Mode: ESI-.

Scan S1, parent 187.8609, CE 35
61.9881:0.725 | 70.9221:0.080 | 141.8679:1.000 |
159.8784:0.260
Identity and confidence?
Reads as inorganic or metal-containing ion. A better scan would help confirm this. Observed at 13.0 min.

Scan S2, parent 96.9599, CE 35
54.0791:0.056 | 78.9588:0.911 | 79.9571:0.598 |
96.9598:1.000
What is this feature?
Reads as inorganic or metal-containing ion. A better scan would help confirm this. Observed at 13.0 min.

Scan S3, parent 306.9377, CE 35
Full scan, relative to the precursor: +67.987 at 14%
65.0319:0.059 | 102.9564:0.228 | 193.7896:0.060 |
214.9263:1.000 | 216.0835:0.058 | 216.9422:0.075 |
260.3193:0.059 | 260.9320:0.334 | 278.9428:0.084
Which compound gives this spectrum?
Reads as inorganic or metal-containing ion. Observed at 13.0 min.

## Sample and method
Sample origin: Vibrio cholerae
Instrument: Thermo Fusion Orbitrap
Study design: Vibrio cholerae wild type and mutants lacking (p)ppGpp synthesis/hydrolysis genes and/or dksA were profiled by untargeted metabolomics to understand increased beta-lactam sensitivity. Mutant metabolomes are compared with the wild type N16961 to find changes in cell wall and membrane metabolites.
Genotype: wild type
Method: rp neg
Material: bacterial cells
Strain: N16961 background
This injection: sample source: Bacterial origin
Title: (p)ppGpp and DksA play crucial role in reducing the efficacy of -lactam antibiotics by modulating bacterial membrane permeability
